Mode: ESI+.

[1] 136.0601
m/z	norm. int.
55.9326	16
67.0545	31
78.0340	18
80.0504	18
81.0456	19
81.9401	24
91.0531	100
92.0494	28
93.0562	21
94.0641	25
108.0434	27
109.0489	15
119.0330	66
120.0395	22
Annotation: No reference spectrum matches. No confident formula. Neutral losses: NH3 to 119.0330, HCN to 109.0489. Fragments with one fitting formula: 67.0545 C5H7+. RT = 48 s

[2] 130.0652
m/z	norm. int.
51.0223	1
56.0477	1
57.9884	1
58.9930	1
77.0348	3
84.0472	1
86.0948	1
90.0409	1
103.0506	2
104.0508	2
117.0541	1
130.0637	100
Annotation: Ion formula probably C9H8N+. RT = 79 s

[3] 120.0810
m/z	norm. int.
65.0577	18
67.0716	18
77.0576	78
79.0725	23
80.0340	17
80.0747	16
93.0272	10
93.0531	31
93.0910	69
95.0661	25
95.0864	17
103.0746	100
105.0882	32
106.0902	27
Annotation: Composition C8H10N+; not identified further. A better scan would help confirm this. RT = 91 s

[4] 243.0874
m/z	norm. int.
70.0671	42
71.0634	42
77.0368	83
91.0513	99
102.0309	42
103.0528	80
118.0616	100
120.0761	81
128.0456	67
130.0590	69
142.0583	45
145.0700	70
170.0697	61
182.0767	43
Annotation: Composition C12H11N4O2+; not identified further. A better scan would help confirm this. RT = 80 s

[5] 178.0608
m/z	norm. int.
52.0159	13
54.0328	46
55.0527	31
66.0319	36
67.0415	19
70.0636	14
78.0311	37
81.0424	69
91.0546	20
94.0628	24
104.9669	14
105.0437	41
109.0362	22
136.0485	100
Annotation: C8H8N3O2+; most likely C8H7N3O2 as [M+H]+. No structure assigned. RT = 47 s

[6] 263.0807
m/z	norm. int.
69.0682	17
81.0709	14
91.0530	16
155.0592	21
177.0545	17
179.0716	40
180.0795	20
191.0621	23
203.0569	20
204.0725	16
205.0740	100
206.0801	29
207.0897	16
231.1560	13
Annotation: Ion formula probably C16H11N2O2+. RT = 94 s

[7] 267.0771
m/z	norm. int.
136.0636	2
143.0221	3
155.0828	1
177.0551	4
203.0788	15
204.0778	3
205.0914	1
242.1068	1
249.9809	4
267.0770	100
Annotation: Ion formula probably C10H16N2NaO3S+. A better scan would help confirm this. RT = 25 s.
Assigned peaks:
m/z 203.0788 C9H12N2NaO2+
m/z 267.0770 C10H16N2NaO3S+ precursor
Ranked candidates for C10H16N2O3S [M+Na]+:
Cyclo(L-Pro-OMet), C[S+]([O-])CCC1NC(=O)C2CCCN2C1=O (0.26)
none of these (0.74)

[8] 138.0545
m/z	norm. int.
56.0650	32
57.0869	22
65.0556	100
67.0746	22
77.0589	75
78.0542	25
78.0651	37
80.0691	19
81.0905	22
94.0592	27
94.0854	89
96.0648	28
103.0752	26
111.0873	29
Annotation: Ion formula probably C7H8NO2+. A better scan would help confirm this. Some main peaks are unassigned, so the spectrum may be mixed. RT = 55 s

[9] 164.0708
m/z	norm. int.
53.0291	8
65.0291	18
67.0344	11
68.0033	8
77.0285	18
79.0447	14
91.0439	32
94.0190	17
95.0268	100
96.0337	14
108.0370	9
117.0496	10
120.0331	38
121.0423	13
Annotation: Ion formula probably C9H10NO2+. A better scan would help confirm this. Some main peaks are unassigned, so the spectrum may be mixed. RT = 66 s

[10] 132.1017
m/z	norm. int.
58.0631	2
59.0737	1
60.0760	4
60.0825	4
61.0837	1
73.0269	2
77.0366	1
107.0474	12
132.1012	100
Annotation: Composition C6H14NO2+; not identified further. A better scan would help confirm this. RT = 5 s

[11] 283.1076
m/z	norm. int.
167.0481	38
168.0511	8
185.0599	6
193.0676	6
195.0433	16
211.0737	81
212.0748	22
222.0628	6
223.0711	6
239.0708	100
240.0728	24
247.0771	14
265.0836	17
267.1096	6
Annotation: C16H15N2O3+; most likely C16H14N2O3 as [M+H]+. No structure assigned. A better scan would help confirm this. RT = 66 s.
Assigned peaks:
m/z 167.0481 C12H7O+
m/z 185.0599 C12H9O2+
m/z 195.0433 C13H7O2+
m/z 211.0737 C14H11O2+
m/z 239.0708 C15H11O3+

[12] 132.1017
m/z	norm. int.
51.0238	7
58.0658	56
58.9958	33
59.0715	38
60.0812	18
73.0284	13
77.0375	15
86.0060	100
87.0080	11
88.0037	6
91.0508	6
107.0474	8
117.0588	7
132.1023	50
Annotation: C6H14NO2+; most likely C6H13NO2 as [M+H]+. No structure assigned. RT = 96 s

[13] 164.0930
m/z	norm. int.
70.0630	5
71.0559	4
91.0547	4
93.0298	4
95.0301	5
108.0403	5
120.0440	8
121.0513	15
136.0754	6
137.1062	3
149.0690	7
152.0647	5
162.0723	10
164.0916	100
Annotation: [M+H]+ of C7H9N5; best candidate, uncertain: 6-dimethylaminopurine, CN(C)c1ncnc2nc[nH]c12. RT = 35 s

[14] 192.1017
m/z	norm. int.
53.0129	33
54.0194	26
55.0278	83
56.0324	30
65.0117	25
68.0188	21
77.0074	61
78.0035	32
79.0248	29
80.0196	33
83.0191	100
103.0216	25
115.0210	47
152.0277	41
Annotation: Ion formula probably C11H14NO2+. A better scan would help confirm this. Some main peaks are unassigned, so the spectrum may be mixed. RT = 81 s

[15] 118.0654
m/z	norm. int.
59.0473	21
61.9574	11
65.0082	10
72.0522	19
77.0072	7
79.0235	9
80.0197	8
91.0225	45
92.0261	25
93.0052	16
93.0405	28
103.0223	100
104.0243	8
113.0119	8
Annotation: Ion formula probably C8H8N+. A better scan would help confirm this. RT = 81 s

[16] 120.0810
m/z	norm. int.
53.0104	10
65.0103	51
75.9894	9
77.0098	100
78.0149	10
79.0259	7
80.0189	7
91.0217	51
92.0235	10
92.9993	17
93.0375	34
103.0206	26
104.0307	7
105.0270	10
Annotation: Ion formula probably C8H10N+. Some main peaks are unassigned, so the spectrum may be mixed. RT = 62 s

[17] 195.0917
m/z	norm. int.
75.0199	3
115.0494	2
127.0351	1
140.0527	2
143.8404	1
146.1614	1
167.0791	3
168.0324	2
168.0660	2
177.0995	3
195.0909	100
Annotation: Composition C13H11N2+; not identified further. A better scan would help confirm this. RT = 67 s

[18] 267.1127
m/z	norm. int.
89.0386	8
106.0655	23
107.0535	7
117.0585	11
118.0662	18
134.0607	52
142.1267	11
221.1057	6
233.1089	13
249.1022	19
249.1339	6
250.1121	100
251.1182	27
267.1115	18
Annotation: Ion formula probably C16H15N2O2+. RT = 83 s

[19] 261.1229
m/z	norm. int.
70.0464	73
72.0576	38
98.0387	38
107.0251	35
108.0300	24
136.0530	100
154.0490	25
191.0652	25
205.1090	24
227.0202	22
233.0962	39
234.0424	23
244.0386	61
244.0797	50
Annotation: Composition C14H17N2O3+; not identified further. A better scan would help confirm this. RT = 59 s

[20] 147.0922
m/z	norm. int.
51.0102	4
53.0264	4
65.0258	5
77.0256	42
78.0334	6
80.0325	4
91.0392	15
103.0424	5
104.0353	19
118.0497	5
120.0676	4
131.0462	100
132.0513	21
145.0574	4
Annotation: Ion formula probably C9H11N2+. A better scan would help confirm this. Some main peaks are unassigned, so the spectrum may be mixed. RT = 63 s

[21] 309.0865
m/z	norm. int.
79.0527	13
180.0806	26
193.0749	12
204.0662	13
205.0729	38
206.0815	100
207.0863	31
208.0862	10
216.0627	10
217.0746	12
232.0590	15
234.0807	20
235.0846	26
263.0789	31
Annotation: C17H13N2O4+; most likely C17H12N2O4 as [M+H]+. No structure assigned. RT = 94 s

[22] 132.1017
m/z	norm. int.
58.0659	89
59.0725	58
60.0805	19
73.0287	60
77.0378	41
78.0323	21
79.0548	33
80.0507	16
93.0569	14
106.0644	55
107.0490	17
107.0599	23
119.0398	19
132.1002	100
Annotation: C6H14NO2+; most likely C6H13NO2 as [M+H]+. No structure assigned. RT = 28 s.
Assigned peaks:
m/z 58.0659 C3H8N+
m/z 60.0805 C3H10N+
m/z 73.0287 C3H5O2+
m/z 79.0548 C6H7+
m/z 80.0507 C5H6N+
m/z 132.1002 C6H14NO2+ precursor

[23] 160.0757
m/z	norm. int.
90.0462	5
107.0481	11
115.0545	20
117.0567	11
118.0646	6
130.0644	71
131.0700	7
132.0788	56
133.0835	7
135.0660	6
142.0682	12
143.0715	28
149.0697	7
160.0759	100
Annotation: [M+H]+ of C10H9NO; best candidate, uncertain: quinolin-4-ylmethanol, OCc1ccnc2ccccc12. Likely class: Quinolines and derivatives. RT = 31 s.
Assigned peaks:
m/z 107.0481 C7H7O+
m/z 115.0545 C9H7+
m/z 118.0646 C8H8N+
m/z 130.0644 C9H8N+
m/z 132.0788 C9H10N+
m/z 160.0759 C10H10NO+ precursor
Ranked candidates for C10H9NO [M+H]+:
quinolin-4-ylmethanol, OCc1ccnc2ccccc12 (0.58)
none of these (0.42)

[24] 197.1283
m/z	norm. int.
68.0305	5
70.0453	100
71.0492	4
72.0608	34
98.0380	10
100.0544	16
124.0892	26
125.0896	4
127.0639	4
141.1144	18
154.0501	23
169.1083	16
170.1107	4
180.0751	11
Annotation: Composition C10H17N2O2+; not identified further. A better scan would help confirm this. Some main peaks are unassigned, so the spectrum may be mixed. RT = 59 s

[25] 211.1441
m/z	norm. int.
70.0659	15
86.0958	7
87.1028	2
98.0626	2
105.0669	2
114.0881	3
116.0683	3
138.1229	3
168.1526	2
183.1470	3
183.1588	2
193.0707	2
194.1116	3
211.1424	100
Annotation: Tentatively Cyclo(proline-leucine), CC(C)CC1NC(=O)C2CCCN2C1=O or a related isomer (C11H18N2O2, [M+H]+). RT = 72 s.
Assigned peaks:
m/z 70.0659 C4H8N+
m/z 86.0958 C5H12N+
m/z 105.0669 C3H9N2O2+
m/z 183.1470 C10H19N2O+
m/z 211.1424 C11H19N2O2+ precursor
Ranked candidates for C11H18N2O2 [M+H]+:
Cyclo(proline-leucine), CC(C)CC1NC(=O)C2CCCN2C1=O (0.58)
CCCCC1NC(=O)C2CCCN2C1=O (0.07)
none of these (0.35)

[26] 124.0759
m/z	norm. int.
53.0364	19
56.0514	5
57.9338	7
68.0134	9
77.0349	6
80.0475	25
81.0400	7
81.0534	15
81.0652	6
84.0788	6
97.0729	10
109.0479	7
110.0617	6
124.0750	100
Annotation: C7H10NO+; most likely C7H9NO as [M+H]+. No structure assigned. RT = 34 s

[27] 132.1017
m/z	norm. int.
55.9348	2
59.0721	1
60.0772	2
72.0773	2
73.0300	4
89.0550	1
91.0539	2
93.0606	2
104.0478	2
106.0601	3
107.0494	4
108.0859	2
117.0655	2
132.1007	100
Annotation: Ion formula probably C6H14NO2+. RT = 49 s

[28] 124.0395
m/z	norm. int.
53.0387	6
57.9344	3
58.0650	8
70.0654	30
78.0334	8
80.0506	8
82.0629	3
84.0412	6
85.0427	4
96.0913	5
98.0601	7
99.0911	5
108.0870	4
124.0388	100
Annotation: Composition C6H6NO2+; not identified further. A better scan would help confirm this. RT = 29 s

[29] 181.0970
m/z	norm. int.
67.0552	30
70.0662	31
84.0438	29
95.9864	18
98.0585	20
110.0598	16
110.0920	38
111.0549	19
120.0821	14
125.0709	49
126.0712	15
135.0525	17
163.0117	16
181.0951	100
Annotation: Ion formula probably C9H13N2O2+. RT = 32 s.
Assigned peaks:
m/z 67.0552 C5H7+
m/z 70.0662 C4H8N+
m/z 84.0438 C4H6NO+
m/z 98.0585 C5H8NO+
m/z 110.0598 C6H8NO+
m/z 111.0549 C5H7N2O+
m/z 125.0709 C6H9N2O+
m/z 181.0951 C9H13N2O2+ precursor

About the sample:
Organism or sample type: Antarctic bacteria
Acquired on: Agilent QTOF
Study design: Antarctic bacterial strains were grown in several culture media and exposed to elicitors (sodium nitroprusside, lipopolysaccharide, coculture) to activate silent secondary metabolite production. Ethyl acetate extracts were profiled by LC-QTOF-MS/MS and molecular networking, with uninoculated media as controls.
This injection: treatment: sodium nitroprusside (SNP)
Title: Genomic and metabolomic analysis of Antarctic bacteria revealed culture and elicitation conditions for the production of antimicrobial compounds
